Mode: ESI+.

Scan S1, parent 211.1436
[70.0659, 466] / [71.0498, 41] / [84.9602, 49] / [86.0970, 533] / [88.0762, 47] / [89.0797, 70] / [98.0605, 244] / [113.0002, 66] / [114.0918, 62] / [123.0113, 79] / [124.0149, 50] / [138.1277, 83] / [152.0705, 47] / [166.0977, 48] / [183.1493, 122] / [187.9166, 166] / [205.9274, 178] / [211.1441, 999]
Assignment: Tentatively Cyclo(proline-leucine), CC(C)CC1NC(=O)C2CCCN2C1=O or a related isomer (C11H18N2O2, [M+H]+). Likely class: Carboxylic acids and derivatives. Estimated probability 0.58. RT 16.0 min.
Peak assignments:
- m/z 211.1441 C11H19N2O2+ precursor
- m/z 183.1493 C10H19N2O+ loss of CO
- m/z 152.0705 C8H10NO2+ loss of C3H9N
- m/z 138.1277 C9H16N+ loss of C2H3NO2
- m/z 114.0918 C6H12NO+ loss of C5H7NO
- m/z 98.0605 C5H8NO+
- m/z 88.0762 C4H10NO+
- m/z 86.0970 C5H12N+
- m/z 71.0498 C4H7O+
- m/z 70.0659 C4H8N+
Ranked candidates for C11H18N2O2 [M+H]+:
- Cyclo(proline-leucine), CC(C)CC1NC(=O)C2CCCN2C1=O, p=58%
- not listed, p=42%

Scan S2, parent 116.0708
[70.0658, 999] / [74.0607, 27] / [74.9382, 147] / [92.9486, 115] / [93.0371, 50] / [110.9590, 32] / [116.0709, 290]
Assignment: [M+H]+ of C5H9NO2; probably Proline, O=C(O)C1CCCN1 or a near isomer. Likely class: Carboxylic acids and derivatives. Estimated probability 0.87. RT 15.9 min.
Peak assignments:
- m/z 116.0709 C5H10NO2+ precursor
- m/z 70.0658 C4H8N+ loss of CH2O2
Ranked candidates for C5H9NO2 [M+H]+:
- Proline, O=C(O)C1CCCN1, p=48%
- not listed, p=52%

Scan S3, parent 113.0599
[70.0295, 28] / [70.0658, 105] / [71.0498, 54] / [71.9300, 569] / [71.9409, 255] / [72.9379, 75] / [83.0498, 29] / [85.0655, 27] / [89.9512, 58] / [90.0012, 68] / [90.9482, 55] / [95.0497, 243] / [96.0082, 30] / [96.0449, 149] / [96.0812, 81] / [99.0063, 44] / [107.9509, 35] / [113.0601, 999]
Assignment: Precursor loses H2O to 95.0497. Small ions: 95.0497 C6H7O+, 83.0498 C5H7O+, 71.0498 C4H7O+. Formula: undetermined. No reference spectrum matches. RT 15.9 min.

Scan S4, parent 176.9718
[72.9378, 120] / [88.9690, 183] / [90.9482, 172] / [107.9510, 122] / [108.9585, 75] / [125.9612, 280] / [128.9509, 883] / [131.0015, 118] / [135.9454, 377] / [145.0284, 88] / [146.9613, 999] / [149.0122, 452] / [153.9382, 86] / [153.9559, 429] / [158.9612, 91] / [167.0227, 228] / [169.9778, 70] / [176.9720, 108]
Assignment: Probably not a sample metabolite as such: iron adduct ion, FeC4H6N2ONa+. Estimated probability 0.93. RT 15.9 min.

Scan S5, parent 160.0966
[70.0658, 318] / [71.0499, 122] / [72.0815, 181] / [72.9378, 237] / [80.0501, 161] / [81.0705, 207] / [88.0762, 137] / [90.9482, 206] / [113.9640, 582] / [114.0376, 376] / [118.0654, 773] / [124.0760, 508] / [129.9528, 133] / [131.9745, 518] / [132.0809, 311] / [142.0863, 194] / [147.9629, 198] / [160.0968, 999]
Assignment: Ion C7H14NO3+, likely [M+H]+ of C7H13NO3; structure open. Some main peaks are unassigned, so the spectrum may be mixed. RT 16.0 min.

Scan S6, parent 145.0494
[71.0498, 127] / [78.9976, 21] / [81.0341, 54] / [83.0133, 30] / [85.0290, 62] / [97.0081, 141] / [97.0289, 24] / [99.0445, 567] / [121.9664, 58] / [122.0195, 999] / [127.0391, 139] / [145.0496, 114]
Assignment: The ion is C6H9O4+. Some main peaks are unassigned, so the spectrum may be mixed. RT 16.0 min.

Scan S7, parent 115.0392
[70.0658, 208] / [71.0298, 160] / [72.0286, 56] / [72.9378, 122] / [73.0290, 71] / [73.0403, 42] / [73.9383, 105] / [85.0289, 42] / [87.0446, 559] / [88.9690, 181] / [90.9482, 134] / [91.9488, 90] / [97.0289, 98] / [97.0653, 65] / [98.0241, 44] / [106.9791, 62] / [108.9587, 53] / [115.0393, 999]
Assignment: Precursor loses H2O to 97.0289, CO to 87.0446, C2H2O to 73.0290. Small ions: 97.0289 C5H5O2+, 87.0446 C4H7O2+, 85.0289 C4H5O2+, 73.0403 C2H5N2O+, 73.0290 C3H5O2+. Formula: undetermined. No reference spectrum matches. RT 16.0 min.

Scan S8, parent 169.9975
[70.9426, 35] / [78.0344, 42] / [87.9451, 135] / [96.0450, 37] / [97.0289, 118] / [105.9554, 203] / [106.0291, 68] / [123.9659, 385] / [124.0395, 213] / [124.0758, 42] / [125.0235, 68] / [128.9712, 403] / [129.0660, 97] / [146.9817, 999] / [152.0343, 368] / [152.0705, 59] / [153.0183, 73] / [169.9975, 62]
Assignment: Probably not a sample metabolite as such: calcium adduct ion, CaC2H7N2O3Na+. Estimated probability 0.52. RT 16.0 min.

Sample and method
Organism or sample type: Streptomyces clavuligerus
Mass spectrometer: Q Exactive
Genotype: nocE overexpression
Extract: methanol
Dataset: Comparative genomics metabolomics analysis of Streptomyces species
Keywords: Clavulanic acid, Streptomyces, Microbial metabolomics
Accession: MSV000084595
